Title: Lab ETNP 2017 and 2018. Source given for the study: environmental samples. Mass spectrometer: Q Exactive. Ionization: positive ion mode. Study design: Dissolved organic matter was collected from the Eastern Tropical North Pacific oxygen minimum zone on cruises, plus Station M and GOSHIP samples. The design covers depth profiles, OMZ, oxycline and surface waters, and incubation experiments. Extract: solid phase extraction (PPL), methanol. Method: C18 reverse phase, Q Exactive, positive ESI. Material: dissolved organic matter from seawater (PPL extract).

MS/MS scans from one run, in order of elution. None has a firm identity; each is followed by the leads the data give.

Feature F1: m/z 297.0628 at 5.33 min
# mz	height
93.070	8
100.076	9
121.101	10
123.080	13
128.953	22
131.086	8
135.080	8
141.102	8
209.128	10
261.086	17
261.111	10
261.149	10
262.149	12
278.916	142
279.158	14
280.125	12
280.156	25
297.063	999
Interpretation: Reads as inorganic or metal-containing ion. This scan alone may not settle the call.

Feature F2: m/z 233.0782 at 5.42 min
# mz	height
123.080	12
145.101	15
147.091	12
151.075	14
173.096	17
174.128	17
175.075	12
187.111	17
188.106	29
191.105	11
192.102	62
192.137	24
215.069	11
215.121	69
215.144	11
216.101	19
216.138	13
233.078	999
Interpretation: Ion formula probably C11H14NaO4+. The call may need more than this one scan.

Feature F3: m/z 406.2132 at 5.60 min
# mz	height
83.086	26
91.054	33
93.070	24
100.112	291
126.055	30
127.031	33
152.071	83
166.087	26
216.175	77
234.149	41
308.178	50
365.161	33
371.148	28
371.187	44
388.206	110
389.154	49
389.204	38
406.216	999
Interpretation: C23H33ClNO3+; most likely C23H32ClNO3 as [M+H]+. No structure assigned. This scan alone may not settle the call.
Peak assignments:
- m/z 406.216 precursor
- m/z 308.178 C18H27ClNO+ loss of C5H6O2
- m/z 234.149 C14H20NO2+ loss of C9H13ClO
- m/z 216.175 C15H22N+ loss of C8H11ClO3
- m/z 166.087 C9H12NO2+
- m/z 152.071 C8H10NO2+
- m/z 127.031 C7H8Cl+
- m/z 126.055 C6H8NO2+
- m/z 100.112 C6H14N+
- m/z 93.070 C7H9+
- m/z 91.054 C7H7+
- m/z 83.086 C6H11+
Structure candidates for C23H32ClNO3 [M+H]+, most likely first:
- halichlorine, CC1C=CC(O)C=C(Cl)CCOC(=O)C2=CCC3CCCC4(CCCC14)N3C2 (0.15)
- not listed (0.85)

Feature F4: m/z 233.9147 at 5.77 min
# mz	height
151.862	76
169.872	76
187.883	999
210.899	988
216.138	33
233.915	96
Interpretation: Reads as inorganic or metal-containing ion.

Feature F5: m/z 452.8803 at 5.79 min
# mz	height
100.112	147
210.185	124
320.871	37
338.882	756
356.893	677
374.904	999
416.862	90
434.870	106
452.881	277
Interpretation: Reads as inorganic or metal-containing ion.

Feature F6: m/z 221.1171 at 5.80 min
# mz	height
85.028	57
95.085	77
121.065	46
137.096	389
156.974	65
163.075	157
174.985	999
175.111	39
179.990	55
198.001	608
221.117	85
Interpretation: Ion formula probably C13H17O3+. Some main peaks are unassigned, so the spectrum may be mixed.

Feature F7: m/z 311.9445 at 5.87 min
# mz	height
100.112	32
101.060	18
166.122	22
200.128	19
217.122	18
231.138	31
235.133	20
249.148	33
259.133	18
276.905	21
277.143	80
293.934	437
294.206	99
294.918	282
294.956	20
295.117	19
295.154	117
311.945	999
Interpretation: Reads as inorganic or metal-containing ion.

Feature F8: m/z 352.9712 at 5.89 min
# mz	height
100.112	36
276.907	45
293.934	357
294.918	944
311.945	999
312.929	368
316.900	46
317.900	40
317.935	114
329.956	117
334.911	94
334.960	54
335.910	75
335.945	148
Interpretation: Reads as inorganic or metal-containing ion.

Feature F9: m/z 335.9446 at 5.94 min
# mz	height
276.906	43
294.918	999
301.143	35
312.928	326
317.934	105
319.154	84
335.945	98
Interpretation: Reads as inorganic or metal-containing ion.

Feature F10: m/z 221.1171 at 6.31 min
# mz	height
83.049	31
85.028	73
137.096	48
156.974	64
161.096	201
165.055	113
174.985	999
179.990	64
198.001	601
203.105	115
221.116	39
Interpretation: Ion formula probably C13H17O3+. Some main peaks are unassigned, so the spectrum may be mixed.

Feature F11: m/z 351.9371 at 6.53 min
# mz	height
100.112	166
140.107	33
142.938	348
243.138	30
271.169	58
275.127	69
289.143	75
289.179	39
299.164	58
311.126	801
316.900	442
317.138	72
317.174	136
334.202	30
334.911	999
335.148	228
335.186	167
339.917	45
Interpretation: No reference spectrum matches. No confident formula. Mass differences fit NH3 to 334.911, H2O + NH3 to 316.900. Small ions: 100.112 C6H14N+.

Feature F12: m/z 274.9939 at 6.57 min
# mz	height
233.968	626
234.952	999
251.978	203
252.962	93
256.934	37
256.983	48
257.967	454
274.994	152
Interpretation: Reads as inorganic or metal-containing ion.

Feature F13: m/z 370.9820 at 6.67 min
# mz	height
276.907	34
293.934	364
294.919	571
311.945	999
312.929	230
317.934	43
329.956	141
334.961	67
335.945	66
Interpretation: Reads as inorganic or metal-containing ion.

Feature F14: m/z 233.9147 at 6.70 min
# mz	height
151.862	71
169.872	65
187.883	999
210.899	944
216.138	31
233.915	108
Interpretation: Reads as inorganic or metal-containing ion.

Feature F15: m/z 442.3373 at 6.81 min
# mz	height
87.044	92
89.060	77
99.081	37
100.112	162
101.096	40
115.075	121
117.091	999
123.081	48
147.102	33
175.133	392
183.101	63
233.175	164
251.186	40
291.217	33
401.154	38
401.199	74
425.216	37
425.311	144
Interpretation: Likely PPG (7), CC(O)COC(C)COC(C)COC(C)COC(C)COC(C)COC(C)CO (C21H44O8, [M+NH4]+). Likely class: Organooxygen compounds.
Peak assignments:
- m/z 425.311 C21H45O8+ loss of NH3
- m/z 233.175 C12H25O4+
- m/z 183.101 C10H15O3+
- m/z 175.133 C9H19O3+
- m/z 123.081 C8H11O+
- m/z 117.091 C6H13O2+
- m/z 115.075 C6H11O2+
- m/z 89.060 C4H9O2+ from *COC(C)CO
- m/z 87.044 C4H7O2+
Structure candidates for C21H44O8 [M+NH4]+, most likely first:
- PPG (7), CC(O)COC(C)COC(C)COC(C)COC(C)COC(C)COC(C)CO (0.73)
- CC(O)COCC(C)OCC(C)OCC(C)OCC(C)OCC(C)OCC(C)O (0.04)
- not listed (0.23)

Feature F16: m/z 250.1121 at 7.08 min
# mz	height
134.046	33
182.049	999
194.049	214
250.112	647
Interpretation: [M+H]+ of C11H15N5S; best candidate, uncertain: N-(3-methylbut-2-enyl)-2-methylsulfanyl-7H-purin-6-amine, CSc1nc(NCC=C(C)C)c2[nH]cnc2n1.
Peak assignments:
- m/z 250.112 precursor
- m/z 194.049 C7H8N5S+ loss of C4H8
- m/z 182.049 C6H8N5S+ loss of C5H8
Structure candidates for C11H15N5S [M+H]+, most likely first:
- N-(3-methylbut-2-enyl)-2-methylsulfanyl-7H-purin-6-amine, CSc1nc(NCC=C(C)C)c2[nH]cnc2n1 (0.61)
- not listed (0.39)

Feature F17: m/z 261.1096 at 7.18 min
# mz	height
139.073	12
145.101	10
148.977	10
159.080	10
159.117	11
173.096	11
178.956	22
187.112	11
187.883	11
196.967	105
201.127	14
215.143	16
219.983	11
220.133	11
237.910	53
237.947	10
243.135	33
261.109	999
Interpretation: Ion formula probably C13H18NaO4+. This scan alone may not settle the call.

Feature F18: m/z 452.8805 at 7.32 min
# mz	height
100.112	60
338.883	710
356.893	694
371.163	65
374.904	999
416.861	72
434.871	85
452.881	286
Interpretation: Reads as inorganic or metal-containing ion.

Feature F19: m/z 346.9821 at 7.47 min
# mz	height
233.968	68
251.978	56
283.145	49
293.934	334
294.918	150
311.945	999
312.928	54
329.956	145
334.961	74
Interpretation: Reads as inorganic or metal-containing ion.

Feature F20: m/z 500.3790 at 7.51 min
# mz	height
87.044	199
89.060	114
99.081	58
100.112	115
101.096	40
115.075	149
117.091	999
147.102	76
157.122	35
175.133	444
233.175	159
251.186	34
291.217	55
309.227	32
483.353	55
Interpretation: Likely PPG (8), CC(O)COC(C)COC(C)COC(C)COC(C)COC(C)COC(C)COC(C)CO (C24H50O9, [M+NH4]+). Likely class: Organooxygen compounds.
Peak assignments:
- m/z 483.353 C24H51O9+ loss of NH3
- m/z 233.175 C12H25O4+
- m/z 175.133 C9H19O3+
- m/z 147.102 C7H15O3+ from *COC(C)COC(C)CO
- m/z 117.091 C6H13O2+
- m/z 115.075 C6H11O2+
- m/z 101.096 C6H13O+
- m/z 99.081 C6H11O+
- m/z 89.060 C4H9O2+ from *COC(C)CO
- m/z 87.044 C4H7O2+
Structure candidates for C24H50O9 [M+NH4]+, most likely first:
- PPG (8), CC(O)COC(C)COC(C)COC(C)COC(C)COC(C)COC(C)COC(C)CO (0.75)
- OCCCOCCCOCCCOCCCOCCCOCCCOCCCOCCCO (0.05)
- CC(O)COC(C)COC(C)COC(C)COCC(C)OCC(C)OCC(C)OCC(C)O (0.04)
- not listed (0.16)

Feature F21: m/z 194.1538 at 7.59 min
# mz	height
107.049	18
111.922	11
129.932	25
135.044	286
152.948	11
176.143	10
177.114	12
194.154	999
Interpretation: Ion formula probably C12H20NO+.

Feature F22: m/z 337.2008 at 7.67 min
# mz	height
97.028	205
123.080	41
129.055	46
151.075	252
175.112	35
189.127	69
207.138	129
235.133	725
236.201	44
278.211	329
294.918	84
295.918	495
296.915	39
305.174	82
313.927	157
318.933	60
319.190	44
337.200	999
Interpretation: Ion formula probably C19H29O5+.
Peak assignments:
- m/z 337.200 precursor
- m/z 319.190 C19H27O4+ loss of H2O
- m/z 305.174 C18H25O4+ loss of CH4O
- m/z 235.133 C14H19O3+ loss of C5H10O2
- m/z 207.138 C13H19O2+ loss of C6H10O3
- m/z 189.127 C13H17O+ loss of C6H12O4
- m/z 175.112 C12H15O+ loss of C7H14O4
- m/z 151.075 C9H11O2+ loss of C10H18O3
- m/z 129.055 C6H9O3+
- m/z 123.080 C8H11O+
- m/z 97.028 C5H5O2+

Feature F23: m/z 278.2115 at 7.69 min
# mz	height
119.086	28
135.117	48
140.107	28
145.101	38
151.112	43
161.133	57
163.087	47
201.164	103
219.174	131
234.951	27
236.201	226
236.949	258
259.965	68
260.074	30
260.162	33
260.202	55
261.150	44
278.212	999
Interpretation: C17H28NO2+; most likely C17H27NO2 as [M+H]+. No structure assigned.
Peak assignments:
- m/z 278.212 precursor
- m/z 260.202 C17H26NO+ loss of H2O
- m/z 236.201 C15H26NO+ loss of C2H2O
- m/z 219.174 C15H23O+ loss of C2H5NO
- m/z 201.164 C15H21+ loss of C2H7NO2
- m/z 161.133 C12H17+ loss of C5H11NO2
- m/z 151.112 C10H15O+ loss of C7H13NO
- m/z 145.101 C11H13+ loss of C6H15NO2
- m/z 140.107 C8H14NO+ loss of C9H14O
- m/z 135.117 C10H15+ loss of C7H13NO2
- m/z 119.086 C9H11+ loss of C8H17NO2

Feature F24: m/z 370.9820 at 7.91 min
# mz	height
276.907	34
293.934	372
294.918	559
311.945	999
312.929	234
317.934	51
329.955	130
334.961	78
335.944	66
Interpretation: Reads as inorganic or metal-containing ion.

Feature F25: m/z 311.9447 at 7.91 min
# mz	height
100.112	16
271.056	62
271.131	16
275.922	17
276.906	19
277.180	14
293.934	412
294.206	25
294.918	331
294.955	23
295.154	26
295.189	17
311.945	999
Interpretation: Reads as inorganic or metal-containing ion.
